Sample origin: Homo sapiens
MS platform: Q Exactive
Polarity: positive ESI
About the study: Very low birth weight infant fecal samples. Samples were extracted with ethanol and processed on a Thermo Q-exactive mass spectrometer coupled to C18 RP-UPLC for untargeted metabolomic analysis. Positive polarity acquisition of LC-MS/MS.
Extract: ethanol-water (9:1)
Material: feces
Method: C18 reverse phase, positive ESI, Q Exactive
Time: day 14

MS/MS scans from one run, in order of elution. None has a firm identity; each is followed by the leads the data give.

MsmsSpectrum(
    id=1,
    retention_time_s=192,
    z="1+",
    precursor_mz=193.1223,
    msms=[(135.044, 100, "C8H7O2+ (C4H10 lost)"), (81.034, 43, "C5H5O+ (C7H12O lost)"), (58.066, 37), (133.101, 35, "C10H13+ (C2H4O2 lost)"), (193.122, 32, "C12H17O2+ precursor"), (147.117, 24, "C11H15+ (CH2O2 lost)"), (95.049, 21, "C6H7O+ (C6H10O lost)"), (105.070, 20, "C8H9+ (C4H8O2 lost)"), (93.070, 19, "C7H9+ (C5H8O2 lost)"), (119.086, 18, "C9H11+ (C3H6O2 lost)"), (91.054, 15, "C7H7+ (C5H10O2 lost)"), (135.117, 15, "C10H15+ (C2H2O2 lost)"), (175.148, 15), (81.070, 14, "C6H9+ (C6H8O2 lost)"), (133.065, 14, "C9H9O+ (C3H8O lost)"), (79.054, 13, "C6H7+ (C6H10O2 lost)"), (107.086, 12, "C8H11+ (C4H6O2 lost)"), (73.029, 12, "C3H5O2+ (C9H12 lost)")]
)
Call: C12H17O2+; most likely C12H16O2 as [M+H]+. No structure assigned.

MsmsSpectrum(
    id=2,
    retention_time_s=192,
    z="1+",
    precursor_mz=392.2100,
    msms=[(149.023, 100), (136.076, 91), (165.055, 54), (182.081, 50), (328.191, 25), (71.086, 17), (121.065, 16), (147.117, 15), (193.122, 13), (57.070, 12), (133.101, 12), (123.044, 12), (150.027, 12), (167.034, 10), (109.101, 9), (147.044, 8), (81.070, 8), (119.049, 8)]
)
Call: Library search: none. Candidate ion formulas, none certain: C20H31N3O3P+, score 0.63. The first would be C20H30N3O3P as [M+H]+. Assuming C20H31N3O3P+: main product ions: 147.117 C11H15+, 133.101 C10H13+, 109.101 C8H13+, 81.070 C6H9+, 71.086 C5H11+, 57.070 C4H9+.

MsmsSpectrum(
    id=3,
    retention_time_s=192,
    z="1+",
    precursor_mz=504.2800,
    msms=[(227.128, 100, "C12H19O4+"), (245.138, 70, "C12H21O5+"), (299.148, 54, "C15H23O6+"), (125.096, 51, "C8H13O+"), (189.112, 48, "C9H17O4+"), (469.242, 33, "C24H37O9+ (H2O + NH3 lost)"), (97.101, 26, "C7H13+"), (133.101, 22, "C10H13+"), (107.086, 22, "C8H11+"), (161.096, 17, "C11H13O+"), (81.070, 16, "C6H9+"), (93.070, 15, "C7H9+"), (109.101, 14, "C8H13+"), (83.086, 13, "C6H11+"), (189.091, 13, "C12H13O2+"), (225.112, 13, "C12H17O4+"), (228.132, 12), (55.055, 12, "C4H7+")]
)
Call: C24H42NO10+; most likely C24H38O10 as [M+NH4]+. No structure assigned. A better scan would help confirm this.

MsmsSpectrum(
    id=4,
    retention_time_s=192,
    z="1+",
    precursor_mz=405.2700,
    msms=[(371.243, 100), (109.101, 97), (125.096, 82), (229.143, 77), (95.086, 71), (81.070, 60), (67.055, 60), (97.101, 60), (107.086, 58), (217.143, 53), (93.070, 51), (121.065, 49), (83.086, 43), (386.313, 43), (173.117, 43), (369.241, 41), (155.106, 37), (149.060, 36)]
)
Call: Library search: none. Candidate ion formulas, none certain: C18H37N4O6+, score 0.08. Fragments with one fitting formula: 109.101 C8H13+, 107.086 C8H11+, 97.101 C7H13+, 95.086 C7H11+, 93.070 C7H9+, 83.086 C6H11+, 81.070 C6H9+, 67.055 C5H7+.

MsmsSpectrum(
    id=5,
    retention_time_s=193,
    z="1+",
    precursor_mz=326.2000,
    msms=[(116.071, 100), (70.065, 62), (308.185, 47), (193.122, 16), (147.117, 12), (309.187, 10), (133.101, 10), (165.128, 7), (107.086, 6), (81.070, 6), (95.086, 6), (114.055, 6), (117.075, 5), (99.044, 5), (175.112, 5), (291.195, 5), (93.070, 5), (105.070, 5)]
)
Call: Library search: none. Formula: undetermined. Fragments with one fitting formula: 147.117 C11H15+, 133.101 C10H13+, 116.071 C5H10NO2+, 114.055 C5H8NO2+, 107.086 C8H11+, 95.086 C7H11+, 81.070 C6H9+, 70.065 C4H8N+.

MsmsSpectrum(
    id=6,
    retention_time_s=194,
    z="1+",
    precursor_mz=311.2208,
    msms=[(166.956, 100), (293.210, 64, "C18H29O3+ (H2O lost)"), (275.200, 54, "C18H27O2+ (2 H2O lost)"), (100.022, 53), (118.032, 49), (116.016, 39), (99.080, 35, "C6H11O+"), (71.086, 35, "C5H11+"), (107.086, 34, "C8H11+"), (125.096, 29, "C8H13O+ (C10H18O3 lost)"), (95.086, 27, "C7H11+"), (81.070, 26, "C6H9+"), (133.101, 26, "C10H13+ (C8H18O4 lost)"), (109.101, 25, "C8H13+"), (93.070, 24, "C7H9+"), (155.107, 24, "C9H15O2+ (C9H16O2 lost)"), (67.055, 24, "C5H7+"), (141.091, 23, "C8H13O2+ (C10H18O2 lost)")]
)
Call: Best ion formula, uncertain: C18H31O4+.

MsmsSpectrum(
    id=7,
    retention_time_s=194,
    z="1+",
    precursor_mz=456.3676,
    msms=[(86.097, 100), (385.310, 54, "C26H41O2+ (H9NO3 lost)"), (403.322, 22, "C26H43O3+ (2 H2O + NH3 lost)"), (133.061, 21), (95.086, 20, "C7H11+"), (213.112, 19, "C11H17O4+"), (227.128, 18, "C12H19O4+"), (386.314, 18), (129.091, 17, "C7H13O2+"), (107.086, 16, "C8H11+"), (147.117, 15, "C11H15+"), (121.101, 15, "C9H13+"), (81.070, 14, "C6H9+"), (83.086, 14, "C6H11+"), (145.101, 14, "C11H13+"), (111.081, 13, "C7H11O+"), (439.231, 13), (125.096, 13, "C8H13O+")]
)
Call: Best ion formula, uncertain: C26H50NO5+. A better scan would help confirm this.

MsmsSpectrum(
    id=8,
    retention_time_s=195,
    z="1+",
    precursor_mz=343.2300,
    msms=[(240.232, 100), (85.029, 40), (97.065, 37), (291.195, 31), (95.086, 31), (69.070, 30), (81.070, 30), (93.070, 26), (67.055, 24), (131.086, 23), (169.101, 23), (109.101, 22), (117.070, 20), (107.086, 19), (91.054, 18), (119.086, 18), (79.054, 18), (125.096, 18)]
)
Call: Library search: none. Formula: undetermined. Fragments with one fitting formula: 131.086 C10H11+, 119.086 C9H11+, 117.070 C9H9+, 109.101 C8H13+, 107.086 C8H11+, 95.086 C7H11+, 93.070 C7H9+, 91.054 C7H7+, 85.029 C4H5O2+, 81.070 C6H9+, 79.054 C6H7+, 69.070 C5H9+, 67.055 C5H7+.

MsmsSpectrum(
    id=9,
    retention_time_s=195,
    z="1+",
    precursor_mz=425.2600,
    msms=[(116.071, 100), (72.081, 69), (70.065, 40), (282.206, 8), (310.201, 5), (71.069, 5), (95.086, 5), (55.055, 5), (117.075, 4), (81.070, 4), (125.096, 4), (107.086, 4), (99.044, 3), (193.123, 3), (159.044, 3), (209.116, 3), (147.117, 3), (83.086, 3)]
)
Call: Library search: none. Formula: undetermined. Fragments with one fitting formula: 116.071 C5H10NO2+, 72.081 C4H10N+, 70.065 C4H8N+.

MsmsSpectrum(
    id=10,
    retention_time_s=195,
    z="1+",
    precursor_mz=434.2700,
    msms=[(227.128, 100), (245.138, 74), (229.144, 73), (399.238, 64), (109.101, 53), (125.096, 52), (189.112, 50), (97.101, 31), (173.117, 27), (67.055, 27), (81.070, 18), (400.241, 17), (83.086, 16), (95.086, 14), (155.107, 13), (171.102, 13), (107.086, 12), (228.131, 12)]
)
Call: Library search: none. Formula: undetermined. Fragments with one fitting formula: 109.101 C8H13+, 107.086 C8H11+, 97.101 C7H13+, 95.086 C7H11+, 83.086 C6H11+, 81.070 C6H9+, 67.055 C5H7+.

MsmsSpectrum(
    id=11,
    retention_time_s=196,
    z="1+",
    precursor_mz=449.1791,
    msms=[(449.178, 100, "C21H30NaO9+ precursor"), (149.060, 19, "C9H9O2+"), (125.096, 19, "C8H13O+"), (133.101, 17, "C10H13+"), (227.128, 14, "C12H19O4+"), (189.112, 13, "C9H17O4+"), (229.069, 13, "C8H14NaO6+"), (245.138, 13, "C12H21O5+"), (97.101, 13, "C7H13+"), (149.096, 12, "C10H13O+"), (107.086, 11, "C8H11+"), (333.094, 11, "C15H18NaO7+ (C6H12O2 lost)"), (95.086, 10, "C7H11+"), (105.070, 9, "C8H9+"), (131.086, 9, "C10H11+"), (81.070, 8, "C6H9+"), (109.101, 8, "C8H13+"), (133.065, 8, "C9H9O+")]
)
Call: Best ion formula, uncertain: C21H30NaO9+.

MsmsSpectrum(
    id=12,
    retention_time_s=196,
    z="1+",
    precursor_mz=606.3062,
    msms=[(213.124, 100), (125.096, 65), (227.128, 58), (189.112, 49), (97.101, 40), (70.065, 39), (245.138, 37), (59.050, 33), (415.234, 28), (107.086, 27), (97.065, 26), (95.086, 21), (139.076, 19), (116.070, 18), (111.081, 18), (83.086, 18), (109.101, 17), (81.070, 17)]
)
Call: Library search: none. Formula: undetermined. Fragments with one fitting formula: 116.070 C5H10NO2+, 109.101 C8H13+, 107.086 C8H11+, 97.101 C7H13+, 95.086 C7H11+, 83.086 C6H11+, 81.070 C6H9+, 70.065 C4H8N+, 59.050 C3H7O+.

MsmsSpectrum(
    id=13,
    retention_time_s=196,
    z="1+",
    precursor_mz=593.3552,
    msms=[(70.065, 100, "C4H8N+"), (183.149, 31, "C10H19N2O+"), (365.207, 13, "C19H29N2O5+"), (116.071, 8, "C5H10NO2+"), (347.197, 6, "C19H27N2O4+"), (319.202, 6, "C18H27N2O3+"), (268.154, 6, "C14H22NO4+"), (432.286, 4, "C24H38N3O4+ (C6H11NO4 lost)"), (211.145, 4, "C11H19N2O2+"), (71.069, 4), (184.153, 3), (450.297, 3), (222.149, 3), (366.210, 3), (155.082, 2), (250.143, 2)]
)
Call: C30H49N4O8+; most likely C30H48N4O8 as [M+H]+. No structure assigned.

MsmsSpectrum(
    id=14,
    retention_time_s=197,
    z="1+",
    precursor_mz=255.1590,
    msms=[(195.138, 100, "C12H19O2+ (C2H4O2 lost)"), (109.101, 17, "C8H13+ (C6H10O4 lost)"), (196.141, 15), (139.075, 13, "C8H11O2+ (C6H12O2 lost)"), (255.159, 11, "C14H23O4+ precursor"), (151.148, 10, "C11H19+ (C3H4O4 lost)"), (57.070, 10, "C4H9+ (C10H14O4 lost)"), (149.133, 9, "C11H17+ (C3H6O4 lost)"), (95.086, 8, "C7H11+ (C7H12O4 lost)"), (167.143, 7, "C11H19O+ (C3H4O3 lost)"), (137.096, 6, "C9H13O+ (C5H10O3 lost)"), (125.096, 5, "C8H13O+ (C6H10O3 lost)"), (135.081, 4, "C9H11O+ (C5H12O3 lost)"), (193.159, 4), (107.086, 4), (191.143, 4), (81.070, 4), (71.086, 3)]
)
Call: C14H23O4+; most likely C14H22O4 as [M+H]+. No structure assigned.

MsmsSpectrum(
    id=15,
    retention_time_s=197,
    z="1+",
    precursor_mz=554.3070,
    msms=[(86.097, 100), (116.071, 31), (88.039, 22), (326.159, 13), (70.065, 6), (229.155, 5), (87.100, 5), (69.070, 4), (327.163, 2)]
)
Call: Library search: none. Candidate ion formulas, none certain: C27H44N3O9+, score 0.13. Fragments with one fitting formula: 116.071 C5H10NO2+, 88.039 C3H6NO2+, 86.097 C5H12N+, 70.065 C4H8N+.

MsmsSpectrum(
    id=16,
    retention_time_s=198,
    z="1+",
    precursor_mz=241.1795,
    msms=[(227.128, 100), (125.096, 63, "C8H13O+ (C6H12O2 lost)"), (163.112, 61, "C11H15O+ (C3H10O2 lost)"), (107.086, 52, "C8H11+ (C6H14O3 lost)"), (135.117, 40, "C10H15+ (C4H10O3 lost)"), (71.086, 37, "C5H11+ (C9H14O3 lost)"), (213.112, 33), (99.081, 30, "C6H11O+ (C8H14O2 lost)"), (95.086, 28, "C7H11+ (C7H14O3 lost)"), (149.096, 22), (81.070, 21, "C6H9+ (C8H16O3 lost)"), (121.101, 20, "C9H13+ (C5H12O3 lost)"), (145.101, 20, "C11H13+ (C3H12O3 lost)"), (93.070, 20, "C7H9+ (C7H16O3 lost)"), (228.131, 15), (181.122, 12, "C11H17O2+ (C3H8O lost)"), (83.086, 9, "C6H11+ (C8H14O3 lost)"), (79.055, 9, "C6H7+ (C8H18O3 lost)")]
)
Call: Ion formula C14H25O3+; adduct and structure open.

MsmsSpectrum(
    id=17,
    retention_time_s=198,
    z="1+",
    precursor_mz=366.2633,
    msms=[(85.029, 100, "C4H5O2+"), (366.264, 53, "C21H36NO4+ precursor"), (60.081, 18, "C3H10N+"), (95.086, 10, "C7H11+"), (81.070, 9, "C6H9+"), (121.101, 9, "C9H13+"), (57.034, 8, "C3H5O+"), (93.070, 7, "C7H9+"), (67.055, 7, "C5H7+"), (107.086, 6, "C8H11+"), (109.101, 6, "C8H13+"), (163.148, 6, "C12H19+"), (157.050, 5, "C7H9O4+"), (187.148, 5, "C14H19+ (C7H17NO4 lost)"), (144.102, 5, "C7H14NO2+"), (86.032, 4), (79.054, 4), (145.101, 3)]
)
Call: A weak lead: CAR 14:3, C21H35NO4, [M+H]+.

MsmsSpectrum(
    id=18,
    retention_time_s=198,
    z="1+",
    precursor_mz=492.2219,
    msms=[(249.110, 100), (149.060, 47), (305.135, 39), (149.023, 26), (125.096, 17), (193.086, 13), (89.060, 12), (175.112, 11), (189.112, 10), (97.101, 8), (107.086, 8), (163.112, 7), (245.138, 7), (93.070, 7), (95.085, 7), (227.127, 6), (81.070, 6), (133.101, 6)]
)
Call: Best ion formula, uncertain: C25H34NO9+. A better scan would help confirm this.

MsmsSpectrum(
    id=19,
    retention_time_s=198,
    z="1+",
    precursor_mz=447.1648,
    msms=[(149.060, 100, "C9H9O2+"), (149.024, 42, "C8H5O3+"), (227.128, 28, "C12H19O4+"), (245.138, 26, "C12H21O5+"), (243.159, 20), (89.060, 19, "C4H9O2+"), (125.096, 17, "C8H13O+"), (413.254, 17), (193.086, 16, "C11H13O3+"), (105.034, 16, "C7H5O+"), (123.117, 14, "C9H15+"), (189.112, 14, "C9H17O4+"), (187.133, 12, "C10H19O3+"), (150.063, 10), (97.101, 10, "C7H13+"), (237.121, 10), (81.070, 8, "C6H9+"), (133.101, 7, "C10H13+")]
)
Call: Best ion formula, uncertain: C23H27O9+.

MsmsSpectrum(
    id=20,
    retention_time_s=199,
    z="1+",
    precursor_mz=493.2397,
    msms=[(493.240, 100, "C24H38NaO9+ precursor"), (249.110, 77, "C12H18NaO4+"), (305.135, 27, "C15H22NaO5+ (C9H16O4 lost)"), (125.096, 10, "C8H13O+"), (250.113, 9), (189.112, 7, "C9H17O4+"), (149.060, 7, "C9H9O2+"), (97.101, 6, "C7H13+"), (227.128, 5, "C12H19O4+"), (267.120, 5, "C12H20NaO5+"), (306.139, 5), (245.138, 4, "C12H21O5+"), (107.086, 4, "C8H11+"), (163.112, 4, "C11H15O+"), (211.095, 3), (83.086, 3), (95.086, 3), (109.101, 2)]
)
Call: C24H38NaO9+; most likely C24H38O9 as [M+Na]+. No structure assigned.

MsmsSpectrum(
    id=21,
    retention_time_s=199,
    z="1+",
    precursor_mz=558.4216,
    msms=[(59.050, 100, "C3H7O+"), (117.091, 39, "C6H13O2+"), (175.133, 14, "C9H19O3+"), (57.034, 7, "C3H5O+"), (233.175, 5, "C12H25O4+"), (115.075, 4), (447.347, 3), (60.053, 3), (99.080, 2), (118.094, 2)]
)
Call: [M+NH4]+ of C27H56O10, probably PPG (9), CC(O)COC(C)COC(C)COC(C)COC(C)COC(C)COC(C)COC(C)COC(C)CO. Class: Organooxygen compounds.
Ranked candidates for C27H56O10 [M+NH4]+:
PPG (9), CC(O)COC(C)COC(C)COC(C)COC(C)COC(C)COC(C)COC(C)COC(C)CO, p=89%
not listed, p=11%

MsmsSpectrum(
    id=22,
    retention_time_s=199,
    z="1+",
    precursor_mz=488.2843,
    msms=[(227.128, 100, "C12H19O4+"), (245.138, 65, "C12H21O5+"), (189.112, 28, "C9H17O4+"), (163.112, 27, "C11H15O+"), (125.096, 26, "C8H13O+"), (453.248, 25, "C24H37O8+ (H2O + NH3 lost)"), (283.154, 20, "C15H23O5+"), (97.101, 15, "C7H13+"), (135.117, 15, "C10H15+"), (228.131, 14), (107.086, 10, "C8H11+"), (246.142, 9), (171.102, 8, "C9H15O3+"), (145.101, 7, "C11H13+"), (454.252, 7), (181.122, 6, "C11H17O2+"), (95.086, 6, "C7H11+"), (83.086, 5, "C6H11+")]
)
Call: Best ion formula, uncertain: C24H42NO9+. Another ion of the same compound would help confirm this.

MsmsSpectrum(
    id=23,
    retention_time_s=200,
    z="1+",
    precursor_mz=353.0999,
    msms=[(353.100, 100, "C18H18NaO6+ precursor"), (85.029, 6, "C4H5O2+"), (81.070, 1, "C6H9+"), (93.070, 1, "C7H9+"), (95.085, 1, "C7H11+"), (109.101, 1, "C8H13+"), (60.081, 1), (107.086, 1, "C8H11+"), (285.102, 1), (125.096, 1, "C8H13O+"), (303.112, 1), (133.101, 1, "C10H13+"), (83.086, 1, "C6H11+"), (67.055, 1, "C5H7+"), (294.243, 1), (71.086, 1, "C5H11+"), (97.101, 1, "C7H13+"), (119.086, 1, "C9H11+")]
)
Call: Best ion formula, uncertain: C18H18NaO6+.

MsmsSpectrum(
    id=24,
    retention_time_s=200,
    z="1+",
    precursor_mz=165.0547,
    msms=[(165.055, 100, "C9H9O3+ precursor"), (121.028, 54, "C7H5O2+ (C2H4O lost)"), (124.087, 10), (122.032, 4)]
)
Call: Best ion formula, uncertain: C9H9O3+.

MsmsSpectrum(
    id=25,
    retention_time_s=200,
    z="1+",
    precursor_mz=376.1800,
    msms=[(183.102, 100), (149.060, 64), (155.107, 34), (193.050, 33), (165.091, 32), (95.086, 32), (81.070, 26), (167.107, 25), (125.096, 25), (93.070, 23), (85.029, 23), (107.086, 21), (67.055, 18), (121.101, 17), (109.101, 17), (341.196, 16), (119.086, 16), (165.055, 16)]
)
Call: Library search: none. Candidate ion formulas, none certain: C17H30NO6S+, score 0.20. Fragments with one fitting formula: 121.101 C9H13+, 119.086 C9H11+, 109.101 C8H13+, 107.086 C8H11+, 95.086 C7H11+, 93.070 C7H9+, 85.029 C4H5O2+, 81.070 C6H9+, 67.055 C5H7+.
